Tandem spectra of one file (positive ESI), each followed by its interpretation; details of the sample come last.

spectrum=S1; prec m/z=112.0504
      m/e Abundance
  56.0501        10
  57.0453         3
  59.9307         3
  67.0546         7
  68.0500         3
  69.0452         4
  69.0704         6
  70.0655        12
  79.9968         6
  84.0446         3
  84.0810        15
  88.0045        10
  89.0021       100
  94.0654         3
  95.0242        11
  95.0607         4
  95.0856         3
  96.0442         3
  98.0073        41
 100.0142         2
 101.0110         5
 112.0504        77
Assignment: Tentative composition C4H6N3O+. tR 264 s.

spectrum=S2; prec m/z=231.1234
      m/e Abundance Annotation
  72.0812        10 C4H10N+ loss of C8H5N3O
  85.9590         4
  86.0965         9
 107.0596         4 C6H7N2+ loss of C6H8N2O
 147.0920         4 C9H11N2+ loss of C3H4N2O
 148.0867         8 C8H10N3+ loss of C4H5NO
 149.0706        24 C8H9N2O+ loss of C4H6N2
 149.0907         4
 154.8821         3
 158.8341         4
 167.8206         3
 173.0699         4 C10H9N2O+ loss of C2H6N2
 189.1127        15 C10H13N4+ loss of C2H2O
 190.0967        12 C10H12N3O+ loss of C2H3N
 231.1228       100 C12H15N4O+ precursor
Assignment: Tentative composition C12H15N4O+. This spectrum alone may not be enough to confirm it. (p = 0.84). tR 264 s.

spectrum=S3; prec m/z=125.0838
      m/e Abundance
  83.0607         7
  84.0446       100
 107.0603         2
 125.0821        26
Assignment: Small ions: 84.0446 C4H6NO+, 83.0607 C4H7N2+. Commonly read as 84.0446 (glutamate or glutamine fragment), though other structures fit. tR 269 s.

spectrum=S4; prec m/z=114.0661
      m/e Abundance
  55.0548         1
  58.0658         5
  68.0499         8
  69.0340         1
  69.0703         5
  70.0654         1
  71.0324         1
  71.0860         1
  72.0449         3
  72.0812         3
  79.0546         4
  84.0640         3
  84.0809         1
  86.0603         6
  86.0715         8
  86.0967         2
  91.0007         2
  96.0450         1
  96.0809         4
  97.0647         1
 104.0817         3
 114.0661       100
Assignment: Composition C4H8N3O+; not identified further. A better scan would help confirm this. tR 271 s.

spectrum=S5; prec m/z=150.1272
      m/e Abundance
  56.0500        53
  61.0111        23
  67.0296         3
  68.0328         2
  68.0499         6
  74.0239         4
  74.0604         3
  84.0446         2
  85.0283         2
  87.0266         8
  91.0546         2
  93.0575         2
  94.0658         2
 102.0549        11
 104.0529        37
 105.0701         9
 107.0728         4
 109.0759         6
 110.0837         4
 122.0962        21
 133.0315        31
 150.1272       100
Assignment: Tentative composition C10H16N+. tR 274 s.

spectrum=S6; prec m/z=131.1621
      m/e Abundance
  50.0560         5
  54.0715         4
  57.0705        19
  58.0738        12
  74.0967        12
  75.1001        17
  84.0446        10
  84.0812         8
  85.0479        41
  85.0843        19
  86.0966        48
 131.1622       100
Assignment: Mass differences fit C4H8 to 75.1001. tR 274 s.

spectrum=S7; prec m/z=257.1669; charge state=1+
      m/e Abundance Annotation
  69.0452         4
  71.0906        12
  74.9107         4
  88.0625         4
 135.1166         5 C10H15+ loss of C3H10N2OS
 148.9420         4
 154.0550         7
 168.0711         6
 181.1695         7 C11H21N2+ loss of C2H4OS
 199.2167         4
 204.7689         4
 239.1566       100 C13H23N2S+ loss of H2O
 257.1674        41 C13H25N2OS+ precursor
Assignment: Tentative composition C13H25N2OS+. (p = 0.50). tR 275 s.

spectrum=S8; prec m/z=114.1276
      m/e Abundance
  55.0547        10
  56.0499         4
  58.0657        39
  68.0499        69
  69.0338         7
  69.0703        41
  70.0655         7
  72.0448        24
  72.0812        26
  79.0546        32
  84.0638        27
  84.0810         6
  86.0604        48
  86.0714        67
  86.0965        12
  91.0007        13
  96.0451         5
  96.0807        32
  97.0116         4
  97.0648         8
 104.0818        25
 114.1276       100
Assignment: Likely formula C7H15N ([M+H]+, ion C7H16N+). tR 276 s.

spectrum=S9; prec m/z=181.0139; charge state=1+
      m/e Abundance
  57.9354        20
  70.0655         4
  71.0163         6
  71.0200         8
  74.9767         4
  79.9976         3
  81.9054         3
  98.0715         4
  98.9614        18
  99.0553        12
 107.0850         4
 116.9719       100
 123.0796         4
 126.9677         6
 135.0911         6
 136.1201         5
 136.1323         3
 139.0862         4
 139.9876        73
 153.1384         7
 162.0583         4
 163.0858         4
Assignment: Reads as inorganic or metal-containing ion. (p = 0.80). tR 277 s.

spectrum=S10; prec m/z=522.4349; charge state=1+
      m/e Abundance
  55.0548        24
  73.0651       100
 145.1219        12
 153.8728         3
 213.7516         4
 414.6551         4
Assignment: Candidate ion formulas, none certain: C28H60NO7+, score 0.76. If C28H60NO7+: fragments: 145.1219 C8H17O2+, 73.0651 C4H9O+, 55.0548 C4H7+. tR 278 s.

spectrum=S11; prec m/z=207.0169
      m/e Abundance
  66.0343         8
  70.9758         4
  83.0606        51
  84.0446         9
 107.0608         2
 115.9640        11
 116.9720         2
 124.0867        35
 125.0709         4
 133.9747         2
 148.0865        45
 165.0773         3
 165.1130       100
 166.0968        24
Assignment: Small ions: 84.0446 C4H6NO+, 83.0606 C4H7N2+, 66.0343 C4H4N+. tR 278 s.

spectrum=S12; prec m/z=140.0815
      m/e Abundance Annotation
  56.0501         2
  57.0454         6 C2H5N2+ loss of C4H5NO
  57.9353        31
  58.0293        17 C2H4NO+ loss of C4H6N2
  68.0501         3
  70.0656         6 C4H8N+ loss of C2H2N2O
  71.0607         6 C3H7N2+ loss of C3H3NO
  74.0969         2
  81.0449         4 C4H5N2+ loss of C2H5NO
  81.0702         2
  84.0813         4
  95.0605         6 C5H7N2+ loss of CH3NO
  97.0526         2
  98.0714       100 C4H8N3+ loss of C2H2O
  98.9613        14
  99.0554        25 C4H7N2O+ loss of C2H3N
 113.1216         2
 116.9717        87
 122.0710        56 C6H8N3+ loss of H2O
 140.0814        57 C6H10N3O+ precursor
Assignment: Likely formula C6H9N3O ([M+H]+, ion C6H10N3O+). (p = 0.85). tR 280 s.

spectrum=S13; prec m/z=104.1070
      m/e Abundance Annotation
  56.0498         3 C3H6N+ loss of C2H8O
  58.0657        38 C3H8N+ dimethyliminium
  60.0813        29 C3H10N+ protonated trimethylamine
  61.0112         2
  62.9295         9
  73.0009         2
  86.0966        17 C5H12N+ loss of H2O
  87.0444         6
  89.0693         3
 104.1070       100 C5H14NO+ precursor
Assignment: [M]+ of C5H14NO, probably Choline, C[N+](C)(C)CCO. (p = 0.83). tR 281 s.
Chance of each structure for C5H14NO [M]+: Choline, C[N+](C)(C)CCO 0.83; other 0.17

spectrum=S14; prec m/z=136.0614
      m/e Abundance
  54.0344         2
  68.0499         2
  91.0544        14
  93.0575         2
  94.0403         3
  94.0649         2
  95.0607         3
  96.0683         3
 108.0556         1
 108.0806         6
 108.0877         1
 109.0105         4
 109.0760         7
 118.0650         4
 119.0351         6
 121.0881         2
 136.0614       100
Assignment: Tentative composition C5H6N5+. This spectrum alone may not be enough to confirm it. tR 283 s.

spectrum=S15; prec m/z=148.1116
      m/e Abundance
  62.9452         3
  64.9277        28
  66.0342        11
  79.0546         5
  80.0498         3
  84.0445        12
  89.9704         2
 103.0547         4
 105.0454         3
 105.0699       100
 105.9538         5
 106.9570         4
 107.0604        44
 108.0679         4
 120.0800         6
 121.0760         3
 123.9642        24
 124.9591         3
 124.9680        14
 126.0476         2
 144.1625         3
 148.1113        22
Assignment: Composition C10H14N+; not identified further. tR 284 s.

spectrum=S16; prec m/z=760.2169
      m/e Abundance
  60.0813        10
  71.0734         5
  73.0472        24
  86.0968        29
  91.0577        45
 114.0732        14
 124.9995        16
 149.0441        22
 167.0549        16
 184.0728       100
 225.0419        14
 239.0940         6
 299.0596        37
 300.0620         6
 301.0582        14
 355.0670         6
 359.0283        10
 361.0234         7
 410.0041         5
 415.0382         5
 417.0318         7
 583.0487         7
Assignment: Small ions: 86.0968 C5H12N+, 60.0813 C3H10N+. tR 284 s.

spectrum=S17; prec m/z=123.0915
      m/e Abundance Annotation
  54.0344         1 C3H4N+ loss of C4H7N
  67.0419         1
  67.0546         1 C5H7+ loss of C2H4N2
  80.0498        26 C5H6N+ loss of C2H5N
  81.0451         2 C4H5N2+ loss of C3H6
  81.0702         1 C6H9+ loss of CH2N2
  82.0528        12
  82.0651         5 C5H8N+ loss of C2H3N
  83.0608         1 C4H7N2+ loss of C3H4
  95.0493         4
  95.0608         3 C5H7N2+ loss of C2H4
  95.0684         1
  96.0444         7
  96.0637         1
 105.0442         1
 106.0286         2
 106.0733         4
 108.0675         1
 123.0915       100 C7H11N2+ precursor
Assignment: Likely formula C7H10N2 ([M+H]+, ion C7H11N2+). (p = 0.74). tR 287 s.

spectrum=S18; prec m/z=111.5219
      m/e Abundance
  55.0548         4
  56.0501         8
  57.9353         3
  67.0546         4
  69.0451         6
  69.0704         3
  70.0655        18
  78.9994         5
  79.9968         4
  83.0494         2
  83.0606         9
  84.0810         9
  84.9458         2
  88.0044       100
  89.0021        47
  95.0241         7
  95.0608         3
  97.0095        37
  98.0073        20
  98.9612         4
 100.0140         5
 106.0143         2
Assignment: No annotation. tR 287 s.

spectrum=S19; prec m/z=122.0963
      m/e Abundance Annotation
  54.0344         2
  70.8770         5
  79.0545         6 C6H7+ loss of C2H5N
  80.0498         2
  81.0451         9
  82.0528         2
  94.0653        17 C6H8N+ loss of C2H4
  95.0605         6
 103.0544         2
 105.0699        79 C8H9+ loss of NH3
 107.0730         4
 110.0312         2
 122.0962       100 C8H12N+ precursor
Assignment: [M+H]+ of C8H11N; a weak lead is Phenethylamine, NCCc1ccccc1 or something close to it. (p = 0.62). tR 289 s.
Chance of each structure for C8H11N [M+H]+: Phenethylamine, NCCc1ccccc1 0.44; other 0.56

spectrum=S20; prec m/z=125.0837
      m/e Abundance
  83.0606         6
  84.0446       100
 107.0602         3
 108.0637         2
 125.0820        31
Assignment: Small ions: 84.0446 C4H6NO+, 83.0606 C4H7N2+. Commonly read as 84.0446 (glutamate or glutamine fragment), though other structures fit. tR 290 s.

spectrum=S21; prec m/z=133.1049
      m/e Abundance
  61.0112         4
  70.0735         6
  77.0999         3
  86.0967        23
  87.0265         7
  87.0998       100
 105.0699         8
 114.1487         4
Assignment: Mass differences fit CH2O2 to 87.0998. tR 290 s.

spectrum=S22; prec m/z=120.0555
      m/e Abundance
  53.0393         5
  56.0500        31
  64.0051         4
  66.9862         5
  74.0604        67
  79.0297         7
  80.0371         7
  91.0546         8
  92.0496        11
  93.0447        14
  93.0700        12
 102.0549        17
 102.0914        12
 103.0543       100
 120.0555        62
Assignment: Composition C6H6N3+; not identified further. Another ion of the same compound would help confirm this. tR 292 s.

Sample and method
Acquired on: Q Exactive Plus
Preparation in this study: Standard at 10 uM in 100% LC-MS-grade methanol, run on a C8 column, Q Exactive Plus.
Material: octadecenamide
Dose: 10 uM
Method: C8 column, Q Exactive Plus
Run type: standard
Extract: 100% LC-MS-grade methanol
Data set: Wildling Project Octadecenamide Standard
Tags: Microbiome, Diet
